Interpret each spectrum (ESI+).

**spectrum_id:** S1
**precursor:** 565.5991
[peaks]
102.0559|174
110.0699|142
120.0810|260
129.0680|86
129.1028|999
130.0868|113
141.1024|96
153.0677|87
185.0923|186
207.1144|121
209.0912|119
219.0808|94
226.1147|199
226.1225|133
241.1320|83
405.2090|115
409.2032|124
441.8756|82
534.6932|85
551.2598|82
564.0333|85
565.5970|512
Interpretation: Reads as multiply charged ion. Another ion of the same compound would help confirm this. The spectrum may be mixed. Elutes at 7.8 min. CE 15.

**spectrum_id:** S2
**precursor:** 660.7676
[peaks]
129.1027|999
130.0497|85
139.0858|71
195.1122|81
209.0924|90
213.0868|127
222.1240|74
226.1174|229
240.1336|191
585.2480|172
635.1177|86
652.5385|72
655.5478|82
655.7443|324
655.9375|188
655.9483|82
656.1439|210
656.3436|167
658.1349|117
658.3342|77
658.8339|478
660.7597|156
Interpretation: Fragments with one fitting formula: 130.0497 C5H8NO3+, 129.1027 C6H13N2O+. The spectrum may be mixed. Elutes at 7.8 min. CE 15.

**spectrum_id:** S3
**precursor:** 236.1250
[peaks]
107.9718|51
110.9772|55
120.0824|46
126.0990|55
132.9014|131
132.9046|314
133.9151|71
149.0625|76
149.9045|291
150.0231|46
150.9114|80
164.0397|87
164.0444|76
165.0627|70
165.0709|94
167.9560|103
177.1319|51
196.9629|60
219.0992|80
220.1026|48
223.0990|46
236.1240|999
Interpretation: Neutral losses: NH3 to 219.0992. Elutes at 7.9 min. CE 15.

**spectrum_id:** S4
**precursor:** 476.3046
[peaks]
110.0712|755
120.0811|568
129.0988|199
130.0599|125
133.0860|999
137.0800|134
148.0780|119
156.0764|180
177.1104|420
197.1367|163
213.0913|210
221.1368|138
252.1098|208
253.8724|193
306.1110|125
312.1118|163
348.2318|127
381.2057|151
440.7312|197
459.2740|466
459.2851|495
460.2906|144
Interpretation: Tentative composition C20H46NO11+. A better scan would help confirm this. Elutes at 8.0 min. CE 15.

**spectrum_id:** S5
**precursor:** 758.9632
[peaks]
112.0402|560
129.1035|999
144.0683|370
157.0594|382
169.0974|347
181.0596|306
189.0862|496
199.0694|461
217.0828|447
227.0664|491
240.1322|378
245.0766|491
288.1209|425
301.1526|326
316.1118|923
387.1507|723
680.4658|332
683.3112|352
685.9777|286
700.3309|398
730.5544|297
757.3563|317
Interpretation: Fragments with one fitting formula: 112.0402 C5H6NO2+. The spectrum may be mixed. Elutes at 8.0 min. CE 15.

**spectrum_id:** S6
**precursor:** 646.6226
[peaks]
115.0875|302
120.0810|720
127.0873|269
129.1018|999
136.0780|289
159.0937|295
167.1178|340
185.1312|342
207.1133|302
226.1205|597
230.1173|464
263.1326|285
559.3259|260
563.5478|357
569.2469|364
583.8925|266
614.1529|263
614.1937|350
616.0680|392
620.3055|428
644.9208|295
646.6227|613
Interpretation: Fragments with one fitting formula: 127.0873 C6H11N2O+, 120.0810 C8H10N+, 115.0875 C5H11N2O+. Commonly read as 120.0810 (phenylalanine immonium), though other structures fit. The spectrum may be mixed. Elutes at 8.0 min. CE 15.

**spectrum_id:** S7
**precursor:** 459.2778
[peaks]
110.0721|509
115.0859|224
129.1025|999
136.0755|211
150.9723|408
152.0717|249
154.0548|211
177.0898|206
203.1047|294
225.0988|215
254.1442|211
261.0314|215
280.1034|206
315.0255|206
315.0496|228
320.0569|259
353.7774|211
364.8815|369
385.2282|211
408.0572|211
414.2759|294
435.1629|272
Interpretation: Fragments with one fitting formula: 152.0717 C8H10NO2+, 115.0859 C5H11N2O+. Elutes at 8.0 min. CE 15.

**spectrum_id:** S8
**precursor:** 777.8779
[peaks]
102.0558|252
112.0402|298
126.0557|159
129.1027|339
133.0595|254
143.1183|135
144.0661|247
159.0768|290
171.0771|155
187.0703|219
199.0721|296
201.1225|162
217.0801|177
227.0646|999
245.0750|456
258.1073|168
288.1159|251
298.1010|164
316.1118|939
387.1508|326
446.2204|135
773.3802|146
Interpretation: Reads as multiply charged ion. Another ion of the same compound would help confirm this. The spectrum may be mixed. Elutes at 8.0 min. CE 15.

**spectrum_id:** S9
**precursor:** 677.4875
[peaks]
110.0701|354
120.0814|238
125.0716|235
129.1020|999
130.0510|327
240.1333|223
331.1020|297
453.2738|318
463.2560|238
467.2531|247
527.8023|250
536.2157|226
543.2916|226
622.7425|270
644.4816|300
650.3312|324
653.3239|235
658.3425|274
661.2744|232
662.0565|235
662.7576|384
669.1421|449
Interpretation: Fragments with one fitting formula: 130.0510 C5H8NO3+, 125.0716 C6H9N2O+, 120.0814 C8H10N+. Commonly read as 120.0814 (phenylalanine immonium), though other structures fit. The spectrum may be mixed. Elutes at 8.1 min. CE 15.

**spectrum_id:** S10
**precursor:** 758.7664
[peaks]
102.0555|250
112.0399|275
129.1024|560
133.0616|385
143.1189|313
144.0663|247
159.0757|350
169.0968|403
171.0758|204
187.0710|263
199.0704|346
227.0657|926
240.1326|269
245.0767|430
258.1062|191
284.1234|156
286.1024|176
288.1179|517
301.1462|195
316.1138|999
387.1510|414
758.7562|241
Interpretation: Fragments with one fitting formula: 144.0663 C6H10NO3+, 143.1189 C7H15N2O+, 112.0399 C5H6NO2+, 102.0555 C4H8NO2+. The spectrum may be mixed. Elutes at 8.2 min. CE 15.

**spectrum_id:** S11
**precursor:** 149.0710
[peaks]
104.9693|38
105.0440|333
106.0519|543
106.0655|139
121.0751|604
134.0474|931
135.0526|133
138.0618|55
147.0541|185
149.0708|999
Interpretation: Tentative composition C8H9N2O+. The call may need more than this one scan. Elutes at 8.3 min. CE 15.
Structure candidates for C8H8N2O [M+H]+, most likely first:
  5-methyl-1,3-dihydrobenzimidazol-2-one, Cc1ccc2[nH]c(=O)[nH]c2c1, p=0.31
  4-methyl-1,3-dihydrobenzimidazol-2-one, Cc1cccc2[nH]c(=O)[nH]c12, p=0.06
  not listed, p=0.63
Peaks:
  105.0440 = C6H5N2+ (C2H4O lost)
  106.0519 = C6H6N2+•
  106.0655 = C7H8N+ (HNCO lost)
  134.0474 = C7H6N2O+•
  149.0708 = C8H9N2O+ (precursor)

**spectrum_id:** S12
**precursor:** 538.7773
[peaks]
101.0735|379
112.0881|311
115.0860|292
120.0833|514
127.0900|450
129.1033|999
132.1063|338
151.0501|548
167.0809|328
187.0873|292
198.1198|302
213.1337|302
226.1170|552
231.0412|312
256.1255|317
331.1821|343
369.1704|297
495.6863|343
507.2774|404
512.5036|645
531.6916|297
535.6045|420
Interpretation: Fragments with one fitting formula: 129.1033 C6H13N2O+, 115.0860 C5H11N2O+. The spectrum may be mixed. Elutes at 8.3 min. CE 15.

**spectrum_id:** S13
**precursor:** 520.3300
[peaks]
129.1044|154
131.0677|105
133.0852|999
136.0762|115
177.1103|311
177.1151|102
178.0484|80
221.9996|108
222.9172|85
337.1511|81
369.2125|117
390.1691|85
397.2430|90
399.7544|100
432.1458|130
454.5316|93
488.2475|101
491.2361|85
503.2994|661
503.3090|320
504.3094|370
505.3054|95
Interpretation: [M+NH4]+ of C22H46O12, probably undecaethylene glycol, OCCOCCOCCOCCOCCOCCOCCOCCOCCOCCOCCO. Elutes at 8.5 min. CE 15.

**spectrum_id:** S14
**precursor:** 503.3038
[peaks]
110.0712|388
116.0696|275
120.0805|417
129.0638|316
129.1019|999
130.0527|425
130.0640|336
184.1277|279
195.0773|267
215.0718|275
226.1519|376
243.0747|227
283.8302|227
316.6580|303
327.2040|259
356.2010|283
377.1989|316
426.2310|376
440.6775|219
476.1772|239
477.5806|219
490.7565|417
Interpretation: Fragments with one fitting formula: 120.0805 C8H10N+, 110.0712 C5H8N3+. Commonly read as 120.0805 (phenylalanine immonium), 110.0712 (histidine immonium), though other structures fit. Elutes at 8.5 min. CE 15.

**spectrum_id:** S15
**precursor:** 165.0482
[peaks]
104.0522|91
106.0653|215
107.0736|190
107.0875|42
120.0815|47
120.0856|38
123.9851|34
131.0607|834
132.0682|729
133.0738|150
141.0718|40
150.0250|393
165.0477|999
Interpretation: Ion C8H9N2S+, likely [M+H]+ of C8H8N2S; structure open. Elutes at 8.5 min. CE 15.
Structure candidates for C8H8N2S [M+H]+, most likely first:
  4-methyl-1,3-dihydrobenzimidazole-2-thione, Cc1cccc2[nH]c(=S)[nH]c12, p=0.34
  5-methyl-1,3-dihydrobenzimidazole-2-thione, Cc1ccc2[nH]c(=S)[nH]c2c1, p=0.23
  5-methyl-1,2-dihydroindazole-3-thione, Cc1ccc2[nH][nH]c(=S)c2c1, p=0.03
  not listed, p=0.40
Peaks:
  106.0653 = C7H8N+ (CHNS lost)
  107.0736 = C7H9N+•
  131.0607 = C8H7N2+ (H2S lost)
  132.0682 = C8H8N2+•
  150.0250 = C7H6N2S+•
  165.0477 = C8H9N2S+ (precursor)

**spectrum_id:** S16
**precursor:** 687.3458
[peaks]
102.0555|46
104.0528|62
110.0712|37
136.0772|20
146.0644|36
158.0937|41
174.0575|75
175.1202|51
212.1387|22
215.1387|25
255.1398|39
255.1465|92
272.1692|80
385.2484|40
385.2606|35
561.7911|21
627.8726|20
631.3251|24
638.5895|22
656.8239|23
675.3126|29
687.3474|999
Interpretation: Fragments with one fitting formula: 110.0712 C5H8N3+, 102.0555 C4H8NO2+. Commonly read as 110.0712 (histidine immonium), though other structures fit. The spectrum may be mixed. Elutes at 8.7 min. CE 15.

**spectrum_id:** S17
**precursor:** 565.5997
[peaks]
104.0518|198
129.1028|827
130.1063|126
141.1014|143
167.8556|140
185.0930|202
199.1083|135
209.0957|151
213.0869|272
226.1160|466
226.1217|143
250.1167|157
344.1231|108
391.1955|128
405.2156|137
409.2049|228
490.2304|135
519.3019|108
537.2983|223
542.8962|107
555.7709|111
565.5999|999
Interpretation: Fragments with one fitting formula: 129.1028 C6H13N2O+. The spectrum may be mixed. Elutes at 8.8 min. CE 15.

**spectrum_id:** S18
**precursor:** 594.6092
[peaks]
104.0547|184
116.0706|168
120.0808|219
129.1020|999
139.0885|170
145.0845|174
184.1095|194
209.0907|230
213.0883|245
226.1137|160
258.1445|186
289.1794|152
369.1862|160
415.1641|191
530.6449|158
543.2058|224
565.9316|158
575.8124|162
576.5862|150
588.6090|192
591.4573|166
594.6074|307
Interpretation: Fragments with one fitting formula: 120.0808 C8H10N+, 116.0706 C5H10NO2+. Commonly read as 120.0808 (phenylalanine immonium), though other structures fit. The spectrum may be mixed. Elutes at 8.8 min. CE 15.

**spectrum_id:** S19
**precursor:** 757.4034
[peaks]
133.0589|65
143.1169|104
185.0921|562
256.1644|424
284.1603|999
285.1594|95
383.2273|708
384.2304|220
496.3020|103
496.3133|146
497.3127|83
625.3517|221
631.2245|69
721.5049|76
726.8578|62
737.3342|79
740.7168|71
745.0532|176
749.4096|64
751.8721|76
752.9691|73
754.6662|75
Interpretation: Reads as siloxane background ion. A better scan would help confirm this. The spectrum may be mixed. Elutes at 8.8 min. CE 15.

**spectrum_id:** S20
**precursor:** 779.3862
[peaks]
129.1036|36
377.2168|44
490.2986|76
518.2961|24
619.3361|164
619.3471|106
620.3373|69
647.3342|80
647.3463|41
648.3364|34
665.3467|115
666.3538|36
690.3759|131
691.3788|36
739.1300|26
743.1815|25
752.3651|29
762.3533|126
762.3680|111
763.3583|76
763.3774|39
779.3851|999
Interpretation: No confident match or formula. The spectrum may be mixed. Elutes at 8.8 min. CE 15.

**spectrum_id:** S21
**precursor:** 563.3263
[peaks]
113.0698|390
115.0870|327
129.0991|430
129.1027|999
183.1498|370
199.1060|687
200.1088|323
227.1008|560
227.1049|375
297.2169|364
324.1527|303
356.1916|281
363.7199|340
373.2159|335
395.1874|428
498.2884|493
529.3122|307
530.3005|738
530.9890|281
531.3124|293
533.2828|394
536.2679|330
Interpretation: Fragments with one fitting formula: 129.1027 C6H13N2O+, 115.0870 C5H11N2O+. The spectrum may be mixed. Elutes at 8.8 min. CE 15.

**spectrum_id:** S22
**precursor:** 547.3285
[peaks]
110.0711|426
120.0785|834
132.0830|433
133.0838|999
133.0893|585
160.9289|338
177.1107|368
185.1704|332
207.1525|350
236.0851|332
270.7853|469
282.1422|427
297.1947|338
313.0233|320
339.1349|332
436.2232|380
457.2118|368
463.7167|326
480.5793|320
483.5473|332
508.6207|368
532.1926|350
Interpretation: Tentative composition C24H51O13+. A better scan would help confirm this. Some main peaks are unassigned, so the spectrum may be mixed. Elutes at 8.9 min. CE 15.

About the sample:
Mass spectrometer: Waters SYNAPT G2-S
